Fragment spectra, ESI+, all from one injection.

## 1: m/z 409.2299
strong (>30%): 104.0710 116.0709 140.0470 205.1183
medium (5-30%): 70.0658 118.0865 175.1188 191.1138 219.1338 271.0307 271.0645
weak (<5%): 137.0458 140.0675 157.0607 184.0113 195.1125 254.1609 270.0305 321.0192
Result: Low-mass fragments fit 118.0865 C5H12NO2+, 116.0709 C5H10NO2+, 104.0710 C4H10NO2+, 70.0658 C4H8N+. Commonly read as 70.0658 (proline immonium), though other structures fit. Elutes at 0.8 min.

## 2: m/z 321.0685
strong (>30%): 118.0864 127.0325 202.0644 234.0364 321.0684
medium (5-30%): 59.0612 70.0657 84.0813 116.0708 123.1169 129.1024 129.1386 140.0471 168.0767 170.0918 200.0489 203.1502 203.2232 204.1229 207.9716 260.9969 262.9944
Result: Likely formula C10H16N4O4S2 ([M+H]+, ion C10H17N4O4S2+). This scan alone may not settle the call. Elutes at 0.9 min.
Chance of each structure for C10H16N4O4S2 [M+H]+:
- Cn1cnc(SSCC(N)C(=O)O)c1CC(N)C(=O)O (in silico), p=0.17
- other, p=0.83

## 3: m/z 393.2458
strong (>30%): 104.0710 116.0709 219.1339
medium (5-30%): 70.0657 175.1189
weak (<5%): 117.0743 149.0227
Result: Low-mass fragments fit 116.0709 C5H10NO2+, 104.0710 C4H10NO2+, 70.0657 C4H8N+. Elutes at 0.9 min.

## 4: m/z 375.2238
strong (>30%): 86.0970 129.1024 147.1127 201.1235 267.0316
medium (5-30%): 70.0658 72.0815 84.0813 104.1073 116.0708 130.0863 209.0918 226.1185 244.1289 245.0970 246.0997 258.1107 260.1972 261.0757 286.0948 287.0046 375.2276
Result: Likely formula C16H30N4O6 ([M+H]+, ion C16H31N4O6+). Elutes at 0.9 min.

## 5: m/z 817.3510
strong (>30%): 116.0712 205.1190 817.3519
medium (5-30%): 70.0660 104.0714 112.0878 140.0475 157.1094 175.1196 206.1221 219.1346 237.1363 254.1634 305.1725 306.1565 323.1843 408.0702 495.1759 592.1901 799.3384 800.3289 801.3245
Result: Losses from the precursor: NH3 to 800.3289. Low-mass fragments fit 116.0712 C5H10NO2+, 112.0878 C5H10N3+, 104.0714 C4H10NO2+. Elutes at 0.9 min.

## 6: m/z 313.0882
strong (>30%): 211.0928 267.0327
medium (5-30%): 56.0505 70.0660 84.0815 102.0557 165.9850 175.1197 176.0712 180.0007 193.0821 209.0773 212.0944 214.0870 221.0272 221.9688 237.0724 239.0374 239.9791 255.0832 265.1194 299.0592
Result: Low-mass fragments fit 102.0557 C4H8NO2+, 84.0815 C5H10N+. Elutes at 0.9 min.

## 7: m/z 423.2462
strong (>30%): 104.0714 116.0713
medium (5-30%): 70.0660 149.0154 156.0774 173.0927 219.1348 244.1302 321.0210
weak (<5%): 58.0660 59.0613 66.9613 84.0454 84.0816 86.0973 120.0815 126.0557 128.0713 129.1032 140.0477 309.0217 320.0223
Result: Low-mass fragments fit 173.0927 C7H13N2O3+, 156.0774 C6H10N3O2+, 116.0713 C5H10NO2+, 104.0714 C4H10NO2+. Elutes at 0.9 min.

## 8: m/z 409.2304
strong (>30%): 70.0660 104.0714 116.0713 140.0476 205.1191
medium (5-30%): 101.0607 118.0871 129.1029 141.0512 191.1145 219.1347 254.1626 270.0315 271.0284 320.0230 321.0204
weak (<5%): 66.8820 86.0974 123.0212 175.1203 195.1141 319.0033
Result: Possibly a dimer of the ion at 205.1191. Low-mass fragments fit 129.1029 C6H13N2O+, 118.0871 C5H12NO2+, 116.0713 C5H10NO2+, 104.0714 C4H10NO2+. Elutes at 0.9 min.

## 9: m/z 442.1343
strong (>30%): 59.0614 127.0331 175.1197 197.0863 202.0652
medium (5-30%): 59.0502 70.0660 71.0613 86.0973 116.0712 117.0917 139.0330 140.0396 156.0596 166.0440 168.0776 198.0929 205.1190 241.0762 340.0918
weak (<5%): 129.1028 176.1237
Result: Low-mass fragments fit 168.0776 C7H10N3O2+, 117.0917 C6H13O2+, 116.0712 C5H10NO2+. Elutes at 0.9 min.

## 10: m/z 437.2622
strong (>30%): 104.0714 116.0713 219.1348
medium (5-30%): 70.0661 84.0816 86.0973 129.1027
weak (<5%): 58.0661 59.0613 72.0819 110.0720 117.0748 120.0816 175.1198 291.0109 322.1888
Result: Low-mass fragments fit 129.1027 C6H13N2O+, 116.0713 C5H10NO2+, 104.0714 C4H10NO2+. Elutes at 0.9 min.

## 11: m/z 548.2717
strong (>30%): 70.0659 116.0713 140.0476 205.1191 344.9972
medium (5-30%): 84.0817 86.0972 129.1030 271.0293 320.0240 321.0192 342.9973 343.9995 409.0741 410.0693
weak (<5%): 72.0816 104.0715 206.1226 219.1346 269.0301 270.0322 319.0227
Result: Low-mass fragments fit 129.1030 C6H13N2O+, 116.0713 C5H10NO2+, 86.0972 C5H12N+. Elutes at 0.9 min.

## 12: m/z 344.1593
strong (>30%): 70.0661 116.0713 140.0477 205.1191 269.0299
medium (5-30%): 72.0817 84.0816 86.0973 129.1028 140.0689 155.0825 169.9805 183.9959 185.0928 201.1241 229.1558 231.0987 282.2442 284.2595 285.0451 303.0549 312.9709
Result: Low-mass fragments fit 155.0825 C7H11N2O2+, 129.1028 C6H13N2O+, 116.0713 C5H10NO2+. Elutes at 0.9 min.

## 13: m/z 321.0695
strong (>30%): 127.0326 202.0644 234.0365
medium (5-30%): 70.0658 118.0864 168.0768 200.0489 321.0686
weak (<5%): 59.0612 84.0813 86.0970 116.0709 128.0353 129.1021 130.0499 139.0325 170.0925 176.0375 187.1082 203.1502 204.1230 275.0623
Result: Likely formula C10H16N4O4S2 ([M+H]+, ion C10H17N4O4S2+). Elutes at 1.0 min.
Chance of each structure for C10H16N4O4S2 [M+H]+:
- Cn1cnc(SSCC(N)C(=O)O)c1CC(N)C(=O)O (in silico), p=0.21
- other, p=0.79

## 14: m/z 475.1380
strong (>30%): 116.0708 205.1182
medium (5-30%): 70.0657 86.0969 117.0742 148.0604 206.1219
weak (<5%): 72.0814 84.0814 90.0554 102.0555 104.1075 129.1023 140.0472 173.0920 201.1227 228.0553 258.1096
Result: Low-mass fragments fit 116.0708 C5H10NO2+, 86.0969 C5H12N+, 70.0657 C4H8N+. Commonly read as 70.0657 (proline immonium), though other structures fit. Elutes at 1.0 min.

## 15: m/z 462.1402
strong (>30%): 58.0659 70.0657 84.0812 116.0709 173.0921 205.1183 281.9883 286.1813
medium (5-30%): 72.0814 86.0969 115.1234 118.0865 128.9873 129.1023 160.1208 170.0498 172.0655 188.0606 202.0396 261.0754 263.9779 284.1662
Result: Low-mass fragments fit 173.0921 C7H13N2O3+, 116.0709 C5H10NO2+, 84.0812 C5H10N+, 70.0657 C4H8N+, 58.0659 C3H8N+. Commonly read as 84.0812 (lysine or pipecolate immonium), 70.0657 (proline immonium), though other structures fit. Elutes at 1.0 min.

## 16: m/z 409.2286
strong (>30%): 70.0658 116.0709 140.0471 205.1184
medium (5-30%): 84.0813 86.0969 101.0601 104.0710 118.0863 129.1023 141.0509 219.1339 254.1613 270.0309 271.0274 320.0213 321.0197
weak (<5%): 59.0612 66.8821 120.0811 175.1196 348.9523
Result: Low-mass fragments fit 129.1023 C6H13N2O+, 116.0709 C5H10NO2+, 104.0710 C4H10NO2+, 101.0601 C5H9O2+, 70.0658 C4H8N+. Commonly read as 70.0658 (proline immonium), though other structures fit. Elutes at 1.0 min.

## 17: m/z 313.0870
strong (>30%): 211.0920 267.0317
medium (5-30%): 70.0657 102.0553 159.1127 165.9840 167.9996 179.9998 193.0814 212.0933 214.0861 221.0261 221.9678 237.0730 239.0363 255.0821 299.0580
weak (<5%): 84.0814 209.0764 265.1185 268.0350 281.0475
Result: Low-mass fragments fit 102.0553 C4H8NO2+, 70.0657 C4H8N+. Elutes at 1.0 min.

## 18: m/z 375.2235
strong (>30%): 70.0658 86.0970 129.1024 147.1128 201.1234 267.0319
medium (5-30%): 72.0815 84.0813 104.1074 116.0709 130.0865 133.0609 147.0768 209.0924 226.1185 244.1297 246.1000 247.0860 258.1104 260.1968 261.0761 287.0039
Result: Likely formula C16H30N4O6 ([M+H]+, ion C16H31N4O6+). Elutes at 1.0 min.

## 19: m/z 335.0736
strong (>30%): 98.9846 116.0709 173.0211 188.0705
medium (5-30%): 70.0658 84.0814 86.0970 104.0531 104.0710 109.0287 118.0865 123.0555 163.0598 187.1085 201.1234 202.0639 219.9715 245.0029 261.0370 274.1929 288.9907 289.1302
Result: Losses from the precursor: C6H10O5 to 173.0211. Low-mass fragments fit 118.0865 C5H12NO2+, 116.0709 C5H10NO2+, 109.0287 C6H5O2+, 86.0970 C5H12N+, 70.0658 C4H8N+. Commonly read as 86.0970 (leucine or isoleucine immonium), 70.0658 (proline immonium), though other structures fit. Elutes at 1.0 min.

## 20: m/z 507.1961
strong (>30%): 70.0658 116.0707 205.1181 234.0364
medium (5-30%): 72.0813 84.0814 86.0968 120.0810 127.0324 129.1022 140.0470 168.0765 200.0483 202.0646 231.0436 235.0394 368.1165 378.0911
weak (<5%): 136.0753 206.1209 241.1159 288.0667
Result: Low-mass fragments fit 129.1022 C6H13N2O+, 116.0707 C5H10NO2+, 86.0968 C5H12N+, 84.0814 C5H10N+, 70.0658 C4H8N+. Commonly read as 86.0968 (leucine or isoleucine immonium), 70.0658 (proline immonium), though other structures fit. Elutes at 1.1 min.

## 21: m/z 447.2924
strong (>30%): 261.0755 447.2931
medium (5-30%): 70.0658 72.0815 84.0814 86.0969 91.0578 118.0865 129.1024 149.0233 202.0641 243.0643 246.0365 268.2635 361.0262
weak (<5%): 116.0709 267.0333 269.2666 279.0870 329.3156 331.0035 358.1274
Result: Low-mass fragments fit 149.0233 C8H5O3+, 129.1024 C6H13N2O+, 118.0865 C5H12NO2+, 86.0969 C5H12N+, 70.0658 C4H8N+. Commonly read as 149.0233 (phthalate), 86.0969 (leucine or isoleucine immonium), 70.0658 (proline immonium), though other structures fit. Elutes at 1.1 min.

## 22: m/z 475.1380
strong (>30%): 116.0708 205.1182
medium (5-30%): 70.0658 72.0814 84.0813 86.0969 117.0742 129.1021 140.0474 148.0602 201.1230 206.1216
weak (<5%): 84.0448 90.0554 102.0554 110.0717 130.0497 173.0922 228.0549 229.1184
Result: Ranked ion formulas (unconfirmed): C19H27N2O10S+, score 0.36. Low-mass fragments fit 129.1021 C6H13N2O+, 116.0708 C5H10NO2+, 86.0969 C5H12N+, 72.0814 C4H10N+, 70.0658 C4H8N+. Commonly read as 70.0658 (proline immonium), though other structures fit. Elutes at 1.1 min.

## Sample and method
Sample origin: Bathymodiolus puteoserpentis
MS platform: Q Exactive
Preparation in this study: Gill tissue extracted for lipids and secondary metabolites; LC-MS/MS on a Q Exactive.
This injection: material: gill tissue
Dataset: Bathymodiolus comp
Keywords: metabolomics
